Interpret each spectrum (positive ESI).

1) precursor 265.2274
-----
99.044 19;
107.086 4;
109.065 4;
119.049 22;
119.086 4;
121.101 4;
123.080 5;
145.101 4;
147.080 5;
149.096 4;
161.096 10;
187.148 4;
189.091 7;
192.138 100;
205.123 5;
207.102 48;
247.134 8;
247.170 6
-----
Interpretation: Ion formula probably C16H29N2O+. The call may need more than this one scan. (p = 0.52). Elutes at 8.1 min.
Assigned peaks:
- 107.086 C8H11+
- 119.049 C8H7O+
- 121.101 C9H13+
- 123.080 C8H11O+
- 145.101 C11H13+
- 149.096 C10H13O+
- 192.138 C12H18NO+ loss of C4H11N

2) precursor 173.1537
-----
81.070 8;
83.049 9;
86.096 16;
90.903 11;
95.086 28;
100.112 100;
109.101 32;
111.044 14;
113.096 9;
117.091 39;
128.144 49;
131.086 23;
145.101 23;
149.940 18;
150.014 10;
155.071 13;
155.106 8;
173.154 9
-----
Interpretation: Mass differences fit C4H8 to 117.091. Fragments with one fitting formula: 128.144 C8H18N+, 117.091 C6H13O2+, 113.096 C7H13O+, 100.112 C6H14N+. No formula scored well. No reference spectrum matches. Elutes at 8.2 min.

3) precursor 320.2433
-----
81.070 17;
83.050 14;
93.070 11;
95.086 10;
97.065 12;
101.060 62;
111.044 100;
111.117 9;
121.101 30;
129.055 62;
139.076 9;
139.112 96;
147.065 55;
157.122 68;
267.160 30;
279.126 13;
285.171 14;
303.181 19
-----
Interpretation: Ion formula probably C16H34NO5+. (p = 0.53). Elutes at 7.9 min.
Assigned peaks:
- 81.070 C6H9+
- 83.050 C5H7O+
- 93.070 C7H9+
- 95.086 C7H11+
- 97.065 C6H9O+
- 101.060 C5H9O2+
- 111.044 C6H7O2+
- 111.117 C8H15+
- 121.101 C9H13+
- 129.055 C6H9O3+
- 139.076 C8H11O2+
- 139.112 C9H15O+
- 147.065 C6H11O4+
- 157.122 C9H17O2+

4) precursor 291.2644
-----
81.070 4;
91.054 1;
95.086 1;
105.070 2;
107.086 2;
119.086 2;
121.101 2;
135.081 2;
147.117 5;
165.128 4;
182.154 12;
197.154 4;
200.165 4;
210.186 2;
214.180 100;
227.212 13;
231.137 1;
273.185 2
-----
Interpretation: Candidate ion formulas, none certain: C15H35N2O3+ (score 0.14, explains 69%). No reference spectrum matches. Elutes at 7.8 min.

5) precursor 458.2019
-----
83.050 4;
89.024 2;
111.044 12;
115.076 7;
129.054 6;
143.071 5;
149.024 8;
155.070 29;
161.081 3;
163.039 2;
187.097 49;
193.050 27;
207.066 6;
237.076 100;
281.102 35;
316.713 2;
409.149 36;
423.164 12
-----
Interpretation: C21H32NO10+; most likely C21H28O10 as [M+NH4]+. No structure assigned. (p = 0.87). Elutes at 8.1 min.
Assigned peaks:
- 111.044 C6H7O2+
- 115.076 C6H11O2+
- 129.054 C6H9O3+
- 143.071 C7H11O3+
- 149.024 C8H5O3+
- 155.070 C8H11O3+
- 187.097 C9H15O4+
- 193.050 C10H9O4+
- 207.066 C11H11O4+
- 237.076 C12H13O5+
- 281.102 C14H17O6+
- 409.149 C20H25O9+ loss of CH7NO
- 423.164 C21H27O9+ loss of H2O + NH3

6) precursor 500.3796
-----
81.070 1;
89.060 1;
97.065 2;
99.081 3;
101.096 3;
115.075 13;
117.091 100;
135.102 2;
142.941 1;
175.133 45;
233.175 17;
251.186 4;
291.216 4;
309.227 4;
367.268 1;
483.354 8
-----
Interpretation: [M+NH4]+ of C24H50O9, probably PPG (8), CC(O)COC(C)COC(C)COC(C)COC(C)COC(C)COC(C)COC(C)CO. Likely class: Organooxygen compounds. (p = 0.77). Elutes at 7.8 min.
Candidates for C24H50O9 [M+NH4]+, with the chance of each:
- PPG (8), CC(O)COC(C)COC(C)COC(C)COC(C)COC(C)COC(C)COC(C)CO (77%)
- OCCCOCCCOCCCOCCCOCCCOCCCOCCCOCCCO (5%)
- CC(O)COC(C)COC(C)COC(C)COCC(C)OCC(C)OCC(C)OCC(C)O (4%)
- other (14%)
Assigned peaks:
- 115.075 C6H11O2+
- 117.091 C6H13O2+
- 175.133 C9H19O3+
- 233.175 C12H25O4+
- 309.227 C15H33O6+
- 483.354 C24H51O9+ loss of NH3

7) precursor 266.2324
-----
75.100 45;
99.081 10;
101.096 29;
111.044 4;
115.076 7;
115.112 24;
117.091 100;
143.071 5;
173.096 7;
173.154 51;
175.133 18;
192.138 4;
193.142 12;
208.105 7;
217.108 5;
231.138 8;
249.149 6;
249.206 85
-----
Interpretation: Tentatively Tri(propylene glycol) butyl ether, CCCCOCC(C)OCC(C)OCC(C)O or a related isomer (C13H28O4, [M+NH4]+). Likely class: Organooxygen compounds. (p = 0.55). Elutes at 8.1 min.
Assigned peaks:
- 99.081 C6H11O+
- 101.096 C6H13O+
- 115.076 C6H11O2+
- 115.112 C7H15O+
- 117.091 C6H13O2+
- 173.154 C10H21O2+ loss of C3H11NO2
- 249.206 C13H29O4+ loss of NH3

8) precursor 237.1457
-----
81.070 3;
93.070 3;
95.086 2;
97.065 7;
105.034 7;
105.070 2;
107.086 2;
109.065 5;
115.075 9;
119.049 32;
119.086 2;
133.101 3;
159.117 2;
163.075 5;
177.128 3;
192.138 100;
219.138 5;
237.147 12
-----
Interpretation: Fragments with one fitting formula: 115.075 C6H11O2+, 97.065 C6H9O+. No formula scored well. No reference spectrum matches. Elutes at 8.1 min.

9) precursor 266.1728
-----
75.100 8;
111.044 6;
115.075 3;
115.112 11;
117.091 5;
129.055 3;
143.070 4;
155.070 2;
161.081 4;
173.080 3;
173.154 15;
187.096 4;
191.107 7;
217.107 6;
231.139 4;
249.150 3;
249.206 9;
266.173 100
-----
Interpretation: C13H25NNaO3+; most likely C13H25NO3 as [M+Na]+. No structure assigned. This ion alone may not settle the call. (p = 0.82). Elutes at 8.4 min.
Assigned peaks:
- 111.044 C6H7O2+
- 115.075 C6H11O2+
- 115.112 C7H15O+
- 117.091 C6H13O2+
- 129.055 C6H9O3+
- 143.070 C7H11O3+
- 155.070 C8H11O3+
- 173.154 C10H21O2+ loss of C3H4NNaO
- 266.173 C13H25NNaO3+ (precursor)

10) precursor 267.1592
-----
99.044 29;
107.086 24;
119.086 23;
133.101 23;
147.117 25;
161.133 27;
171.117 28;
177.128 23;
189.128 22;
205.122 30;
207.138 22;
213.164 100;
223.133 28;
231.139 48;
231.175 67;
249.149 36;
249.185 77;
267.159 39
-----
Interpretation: Ion formula C15H23O4+; adduct and structure open. (p = 1.00). Elutes at 7.9 min.
Assigned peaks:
- 99.044 C5H7O2+
- 107.086 C8H11+
- 119.086 C9H11+
- 133.101 C10H13+
- 147.117 C11H15+
- 161.133 C12H17+
- 171.117 C13H15+ loss of C2H8O4
- 177.128 C12H17O+ loss of C3H6O3
- 189.128 C13H17O+ loss of C2H6O3
- 205.122 C13H17O2+ loss of C2H6O2
- 207.138 C13H19O2+ loss of C2H4O2
- 223.133 C13H19O3+ loss of C2H4O
- 231.139 C15H19O2+ loss of 2 H2O
- 249.149 C15H21O3+ loss of H2O
- 267.159 C15H23O4+ (precursor)

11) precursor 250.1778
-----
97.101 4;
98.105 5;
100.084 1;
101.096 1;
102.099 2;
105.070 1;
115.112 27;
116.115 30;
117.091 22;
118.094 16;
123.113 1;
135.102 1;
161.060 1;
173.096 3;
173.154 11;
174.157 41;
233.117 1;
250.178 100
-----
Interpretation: Ion formula C13H25NNaO2+; adduct and structure open. This ion alone may not settle the call. Elutes at 8.2 min.

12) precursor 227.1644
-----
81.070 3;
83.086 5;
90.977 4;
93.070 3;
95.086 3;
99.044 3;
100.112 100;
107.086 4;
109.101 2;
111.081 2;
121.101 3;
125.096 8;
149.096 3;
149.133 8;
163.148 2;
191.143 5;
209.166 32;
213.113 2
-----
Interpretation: C13H23O3+; most likely C13H22O3 as [M+H]+. No structure assigned. Some main peaks are unassigned, so the spectrum may be mixed. Elutes at 7.7 min.

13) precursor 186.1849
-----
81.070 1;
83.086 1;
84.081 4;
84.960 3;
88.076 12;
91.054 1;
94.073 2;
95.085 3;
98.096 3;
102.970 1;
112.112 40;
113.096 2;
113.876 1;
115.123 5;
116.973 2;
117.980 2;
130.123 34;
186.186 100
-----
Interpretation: C11H24NO+; most likely C11H23NO as [M+H]+. No structure assigned. (p = 0.85). Elutes at 8.0 min.
Assigned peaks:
- 84.081 C5H10N+
- 88.076 C4H10NO+ loss of C7H14
- 95.085 C7H11+ loss of C4H13NO
- 98.096 C6H12N+ loss of C5H12O
- 112.112 C7H14N+ loss of C4H10O
- 130.123 C7H16NO+ loss of C4H8
- 186.186 C11H24NO+ (precursor)

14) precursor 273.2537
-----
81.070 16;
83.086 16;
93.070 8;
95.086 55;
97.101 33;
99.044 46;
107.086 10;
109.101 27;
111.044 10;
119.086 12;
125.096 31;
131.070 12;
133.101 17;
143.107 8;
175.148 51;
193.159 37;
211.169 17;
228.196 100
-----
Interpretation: Mass differences fit C2H7N to 228.196. Fragments with one fitting formula: 143.107 C8H15O2+, 109.101 C8H13+, 97.101 C7H13+, 95.086 C7H11+, 83.086 C6H11+, 81.070 C6H9+. Candidate ion formulas, none certain: C15H33N2O2+ (score 0.22, explains 75%). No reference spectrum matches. Elutes at 8.4 min.

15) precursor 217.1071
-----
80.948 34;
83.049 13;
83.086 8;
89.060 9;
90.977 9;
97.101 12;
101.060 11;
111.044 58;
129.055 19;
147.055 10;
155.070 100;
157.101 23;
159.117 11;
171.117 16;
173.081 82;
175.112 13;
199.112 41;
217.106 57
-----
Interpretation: C10H17O5+; most likely C10H16O5 as [M+H]+. No structure assigned. (p = 0.75). Elutes at 8.4 min.
Assigned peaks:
- 83.049 C5H7O+
- 83.086 C6H11+
- 89.060 C4H9O2+
- 97.101 C7H13+
- 101.060 C5H9O2+
- 111.044 C6H7O2+
- 129.055 C6H9O3+ loss of C4H8O2
- 155.070 C8H11O3+ loss of C2H6O2
- 173.081 C8H13O4+ loss of C2H4O
- 217.106 C10H17O5+ (precursor)

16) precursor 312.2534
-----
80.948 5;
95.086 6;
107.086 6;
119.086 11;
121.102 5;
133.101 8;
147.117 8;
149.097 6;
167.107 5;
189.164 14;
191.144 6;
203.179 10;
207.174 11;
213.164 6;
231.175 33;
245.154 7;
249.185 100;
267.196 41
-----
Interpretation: C18H34NO3+; most likely C18H30O3 as [M+NH4]+. No structure assigned. (p = 0.86). Elutes at 8.3 min.
Assigned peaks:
- 95.086 C7H11+
- 107.086 C8H11+
- 119.086 C9H11+
- 121.102 C9H13+
- 133.101 C10H13+
- 147.117 C11H15+
- 149.097 C10H13O+
- 167.107 C10H15O2+
- 203.179 C15H23+
- 207.174 C14H23O+
- 213.164 C16H21+ loss of C2H13NO3
- 231.175 C16H23O+ loss of C2H11NO2
- 249.185 C16H25O2+ loss of C2H9NO
- 267.196 C16H27O3+ loss of C2H7N

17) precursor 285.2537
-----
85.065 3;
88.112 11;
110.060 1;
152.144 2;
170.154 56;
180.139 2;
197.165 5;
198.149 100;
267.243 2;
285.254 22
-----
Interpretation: Tentatively N,N'-dipentylhexanediamide, CCCCCNC(=O)CCCCC(=O)NCCCCC (C16H32N2O2, [M+H]+). Likely class: Fatty Acyls. (p = 0.59). Elutes at 8.2 min.
Candidates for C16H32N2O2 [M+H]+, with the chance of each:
- N,N'-dipentylhexanediamide, CCCCCNC(=O)CCCCC(=O)NCCCCC (59%)
- N,N'-bis(3-methylbutyl)hexanediamide, CC(C)CCNC(=O)CCCCC(=O)NCCC(C)C (6%)
- other (35%)
Assigned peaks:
- 88.112 C5H14N+
- 170.154 C10H20NO+
- 197.165 C11H21N2O+ loss of C5H12O
- 198.149 C11H20NO2+ loss of C5H13N
- 285.254 C16H33N2O2+ (precursor)

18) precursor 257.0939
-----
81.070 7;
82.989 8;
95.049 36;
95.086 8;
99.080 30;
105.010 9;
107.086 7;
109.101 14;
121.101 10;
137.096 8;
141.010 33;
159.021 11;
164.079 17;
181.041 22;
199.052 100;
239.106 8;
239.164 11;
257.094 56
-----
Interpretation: Fragments with one fitting formula: 137.096 C9H13O+, 121.101 C9H13+, 109.101 C8H13+, 107.086 C8H11+, 99.080 C6H11O+, 95.086 C7H11+, 95.049 C6H7O+, 81.070 C6H9+. Candidate ion formulas, none certain: C12H18O4P+ (score 0.49, explains 87%); C14H18KO2+ (score 0.09, explains 80%). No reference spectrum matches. Elutes at 7.8 min.

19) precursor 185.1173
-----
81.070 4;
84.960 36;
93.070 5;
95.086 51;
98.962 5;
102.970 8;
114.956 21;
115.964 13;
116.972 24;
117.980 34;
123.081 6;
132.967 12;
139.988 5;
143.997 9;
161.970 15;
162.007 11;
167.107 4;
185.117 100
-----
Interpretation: Ion formula probably C10H17O3+. This scan alone may not settle the call. Some main peaks are unassigned, so the spectrum may be mixed. Elutes at 8.5 min.

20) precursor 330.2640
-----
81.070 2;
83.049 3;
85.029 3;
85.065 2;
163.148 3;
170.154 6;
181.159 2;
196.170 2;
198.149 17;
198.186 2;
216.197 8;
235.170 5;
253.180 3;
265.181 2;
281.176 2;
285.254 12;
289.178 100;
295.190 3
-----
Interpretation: Ion formula probably C18H36NO4+. Some main peaks are unassigned, so the spectrum may be mixed. Elutes at 8.3 min.

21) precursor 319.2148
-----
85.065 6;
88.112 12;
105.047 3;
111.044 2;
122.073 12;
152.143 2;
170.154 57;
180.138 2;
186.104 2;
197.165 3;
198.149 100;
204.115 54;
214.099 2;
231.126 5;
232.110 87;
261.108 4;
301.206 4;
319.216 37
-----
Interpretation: Fragments with one fitting formula: 170.154 C10H20NO+, 88.112 C5H14N+, 85.065 C5H9O+. Candidate ion formulas, none certain: C16H32ClN2O2+ (score 0.12, explains 86%). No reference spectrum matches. Elutes at 8.2 min.

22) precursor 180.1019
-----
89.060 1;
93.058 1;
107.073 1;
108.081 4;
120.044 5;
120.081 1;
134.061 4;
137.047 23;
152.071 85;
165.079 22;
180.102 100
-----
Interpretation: Tentatively ethyl 4-(methylamino)benzoate, CCOC(=O)c1ccc(NC)cc1 (C10H13NO2, [M+H]+). Likely class: Benzene and substituted derivatives. (p = 0.54). Elutes at 8.3 min.
Candidates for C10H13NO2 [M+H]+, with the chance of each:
- ethyl 4-(methylamino)benzoate, CCOC(=O)c1ccc(NC)cc1 (54%)
- other (46%)
Assigned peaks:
- 108.081 C7H10N+ loss of C3H4O2
- 120.044 C7H6NO+ loss of C3H8O
- 134.061 C8H8NO+ loss of C2H6O
- 137.047 C7H7NO2+•
- 152.071 C8H10NO2+ loss of C2H4
- 165.079 C9H11NO2+•
- 180.102 C10H14NO2+ (precursor)

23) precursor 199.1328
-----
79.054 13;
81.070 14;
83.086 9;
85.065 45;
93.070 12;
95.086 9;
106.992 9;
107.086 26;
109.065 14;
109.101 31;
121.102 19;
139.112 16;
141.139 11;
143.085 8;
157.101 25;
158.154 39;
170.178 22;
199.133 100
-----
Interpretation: C11H19O3+; most likely C11H18O3 as [M+H]+. No structure assigned. (p = 0.86). Elutes at 8.2 min.
Assigned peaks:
- 79.054 C6H7+
- 81.070 C6H9+
- 83.086 C6H11+
- 85.065 C5H9O+
- 93.070 C7H9+
- 95.086 C7H11+
- 107.086 C8H11+ loss of C3H8O3
- 109.065 C7H9O+ loss of C4H10O2
- 109.101 C8H13+ loss of C3H6O3
- 121.102 C9H13+ loss of C2H6O3
- 139.112 C9H15O+ loss of C2H4O2
- 199.133 C11H19O3+ (precursor)

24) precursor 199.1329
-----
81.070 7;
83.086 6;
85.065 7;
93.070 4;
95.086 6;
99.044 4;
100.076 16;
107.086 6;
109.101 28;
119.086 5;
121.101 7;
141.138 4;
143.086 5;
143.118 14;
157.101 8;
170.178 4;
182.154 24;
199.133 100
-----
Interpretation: C11H19O3+; most likely C11H18O3 as [M+H]+. No structure assigned. (p = 0.90). Elutes at 7.8 min.
Assigned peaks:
- 81.070 C6H9+
- 83.086 C6H11+
- 85.065 C5H9O+
- 93.070 C7H9+
- 95.086 C7H11+
- 99.044 C5H7O2+
- 107.086 C8H11+ loss of C3H8O3
- 109.101 C8H13+ loss of C3H6O3
- 119.086 C9H11+ loss of C2H8O3
- 121.101 C9H13+ loss of C2H6O3
- 199.133 C11H19O3+ (precursor)

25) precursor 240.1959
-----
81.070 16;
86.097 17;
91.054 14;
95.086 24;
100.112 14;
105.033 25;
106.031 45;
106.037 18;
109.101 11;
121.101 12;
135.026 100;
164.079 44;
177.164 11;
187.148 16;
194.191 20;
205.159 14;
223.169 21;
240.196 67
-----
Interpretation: Ion formula C14H26NO2+; adduct and structure open. (p = 0.98). Elutes at 8.2 min.
Assigned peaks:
- 81.070 C6H9+
- 86.097 C5H12N+
- 91.054 C7H7+
- 95.086 C7H11+
- 100.112 C6H14N+
- 105.033 C7H5O+
- 109.101 C8H13+
- 121.101 C9H13+
- 177.164 C13H21+ loss of CH5NO2
- 187.148 C14H19+ loss of 2 H2O + NH3
- 194.191 C13H24N+ loss of CH2O2
- 205.159 C14H21O+ loss of H2O + NH3
- 223.169 C14H23O2+ loss of NH3
- 240.196 C14H26NO2+ (precursor)

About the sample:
Source given for the study: environmental samples
Mass spectrometer: Q Exactive
Study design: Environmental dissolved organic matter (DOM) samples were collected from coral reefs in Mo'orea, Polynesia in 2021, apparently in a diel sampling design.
Setting: coral reef
Material: reef water dissolved organic matter
Title: Moorea2021 Diel PearlJam Recharge
